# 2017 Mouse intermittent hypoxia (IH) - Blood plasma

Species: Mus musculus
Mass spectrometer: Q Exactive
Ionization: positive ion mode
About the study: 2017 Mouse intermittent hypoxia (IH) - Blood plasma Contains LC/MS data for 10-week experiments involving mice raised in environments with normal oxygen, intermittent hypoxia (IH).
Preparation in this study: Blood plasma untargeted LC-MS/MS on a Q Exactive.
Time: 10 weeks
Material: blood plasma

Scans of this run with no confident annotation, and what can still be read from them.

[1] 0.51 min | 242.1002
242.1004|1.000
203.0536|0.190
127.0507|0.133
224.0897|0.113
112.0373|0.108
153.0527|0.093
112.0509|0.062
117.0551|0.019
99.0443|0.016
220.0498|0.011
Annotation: [M+Na]+ of C9H17NO5, probably pantothenic acid, CC(C)(CO)C(O)C(=O)NCCC(=O)O.

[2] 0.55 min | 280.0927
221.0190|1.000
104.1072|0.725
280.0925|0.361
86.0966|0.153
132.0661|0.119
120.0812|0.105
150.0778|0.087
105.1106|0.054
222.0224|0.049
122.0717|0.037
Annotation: Likely Glycero-3-phosphocholine, C[N+](C)(C)CCOP(=O)([O-])OCC(O)CO or a close isomer (C8H20NO6P, [M+Na]+). Class: Glycerophospholipids. Estimated probability 0.77.
Peak formulas, by exact mass: 86.0966 C5H12N+ | 104.1072 C5H14NO+ | 120.0812 C8H10N+ | 132.0661 C5H10NO3+ | 221.0190 C5H11NaO6P+ (C3H9N lost) | 280.0925 C8H20NNaO6P+ (precursor)
Chance of each structure for C8H20NO6P [M+Na]+: Glycero-3-phosphocholine, C[N+](C)(C)CCOP(=O)([O-])OCC(O)CO, p=41% | beta-glycerylphosphocholine, C[N+](C)(C)CCOP(=O)([O-])OC(CO)CO, p=5% | not listed, p=54%

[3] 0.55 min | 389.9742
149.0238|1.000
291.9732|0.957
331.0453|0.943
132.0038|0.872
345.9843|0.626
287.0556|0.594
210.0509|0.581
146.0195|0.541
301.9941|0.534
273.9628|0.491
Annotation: Losses from the precursor: CO2 to 345.9843. No confident formula. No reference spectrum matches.

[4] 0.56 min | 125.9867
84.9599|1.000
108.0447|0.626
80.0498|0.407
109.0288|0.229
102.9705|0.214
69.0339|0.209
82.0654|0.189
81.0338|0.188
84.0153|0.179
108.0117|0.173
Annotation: No confident formula. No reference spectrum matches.

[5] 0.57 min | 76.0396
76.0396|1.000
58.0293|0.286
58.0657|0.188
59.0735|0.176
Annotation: Tentative composition C2H6NO2+.

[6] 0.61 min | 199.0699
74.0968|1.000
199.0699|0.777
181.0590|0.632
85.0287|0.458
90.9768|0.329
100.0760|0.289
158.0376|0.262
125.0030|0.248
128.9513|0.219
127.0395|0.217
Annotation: Losses from the precursor: H2O to 181.0590. Low-mass fragments fit 85.0287 C4H5O2+, 74.0968 C4H12N+. No confident formula. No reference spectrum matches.

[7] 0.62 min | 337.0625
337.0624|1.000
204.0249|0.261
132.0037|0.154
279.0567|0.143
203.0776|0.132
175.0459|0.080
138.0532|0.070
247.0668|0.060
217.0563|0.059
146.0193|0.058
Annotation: Formula candidates: C9H13N4O10+ 0.19. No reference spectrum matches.

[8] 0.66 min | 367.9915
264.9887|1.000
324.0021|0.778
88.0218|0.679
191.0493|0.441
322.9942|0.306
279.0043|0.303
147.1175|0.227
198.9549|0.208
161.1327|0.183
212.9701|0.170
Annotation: Reads as iron adduct ion (FeC9H14NO11+). A better scan would help confirm this. Estimated probability 0.66.

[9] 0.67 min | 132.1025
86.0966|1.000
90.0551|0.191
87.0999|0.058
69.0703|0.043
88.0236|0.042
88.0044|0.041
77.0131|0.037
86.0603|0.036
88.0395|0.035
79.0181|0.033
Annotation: Tentatively Leucine, CC(C)CC(N)C(=O)O or a related isomer (C6H13NO2, [M+H]+). Class: Carboxylic acids and derivatives. Estimated probability 0.54.
Peak formulas, by exact mass: 69.0703 C5H9+ (CH5NO2 lost) | 86.0966 C5H12N+ (CH2O2 lost) | 90.0551 C3H8NO2+ (C3H6 lost)
Chance of each structure for C6H13NO2 [M+H]+: Leucine, CC(C)CC(N)C(=O)O, p=54% | Isoleucine, CCC(C)C(N)C(=O)O, p=6% | not listed, p=40%

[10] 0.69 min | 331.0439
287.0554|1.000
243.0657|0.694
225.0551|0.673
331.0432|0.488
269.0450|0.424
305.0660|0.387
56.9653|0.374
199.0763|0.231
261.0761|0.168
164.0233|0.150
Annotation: Losses from the precursor: CO2 to 287.0554. No confident formula. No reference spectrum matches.

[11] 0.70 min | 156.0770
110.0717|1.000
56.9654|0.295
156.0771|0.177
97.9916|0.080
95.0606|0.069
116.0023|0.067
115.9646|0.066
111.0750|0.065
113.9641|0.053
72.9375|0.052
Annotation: Tentatively histidine, NC(Cc1c[nH]cn1)C(=O)O (C6H9N3O2, [M+H]+). Class: Carboxylic acids and derivatives. Estimated probability 0.65.
Peak formulas, by exact mass: 95.0606 C5H7N2+ (CH3NO2 lost) | 110.0717 C5H8N3+ (CH2O2 lost) | 156.0771 C6H10N3O2+ (precursor)
Chance of each structure for C6H9N3O2 [M+H]+: histidine, NC(Cc1c[nH]cn1)C(=O)O, p=65% | not listed, p=35%

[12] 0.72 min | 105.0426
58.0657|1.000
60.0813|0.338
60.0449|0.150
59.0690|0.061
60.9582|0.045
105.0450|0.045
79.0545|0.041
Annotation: Composition C4H6N2Na+; not identified further. This ion alone may not settle the call.

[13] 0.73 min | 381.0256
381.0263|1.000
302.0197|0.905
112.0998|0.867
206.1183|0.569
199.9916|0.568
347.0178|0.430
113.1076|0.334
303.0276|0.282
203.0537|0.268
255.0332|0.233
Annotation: Low-mass fragments fit 113.1076 C6H13N2+. No confident formula. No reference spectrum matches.

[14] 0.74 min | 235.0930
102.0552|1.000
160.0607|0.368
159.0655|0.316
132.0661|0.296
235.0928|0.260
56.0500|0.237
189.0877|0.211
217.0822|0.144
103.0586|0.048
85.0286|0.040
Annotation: Tentatively Ethylenediaminetriacetic acid, O=C(O)CNCCN(CC(=O)O)CC(=O)O (C8H14N2O6, [M+H]+). Estimated probability 0.55.
Peak formulas, by exact mass: 56.0500 C3H6N+ | 85.0286 C4H5O2+ | 102.0552 C4H8NO2+ | 132.0661 C5H10NO3+ | 159.0655 C7H11O4+ (CH4N2O2 lost) | 160.0607 C6H10NO4+ (C2H5NO2 lost) | 189.0877 C7H13N2O4+ (CH2O2 lost) | 217.0822 C8H13N2O5+ (H2O lost) | 235.0928 C8H15N2O6+ (precursor)
Chance of each structure for C8H14N2O6 [M+H]+: Ethylenediaminetriacetic acid, O=C(O)CNCCN(CC(=O)O)CC(=O)O, p=55% | not listed, p=45%

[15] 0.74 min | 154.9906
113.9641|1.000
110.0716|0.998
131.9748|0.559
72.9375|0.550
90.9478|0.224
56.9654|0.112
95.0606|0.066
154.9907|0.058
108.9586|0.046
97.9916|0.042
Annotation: Reads as inorganic or metal-containing ion. Estimated probability 0.80.
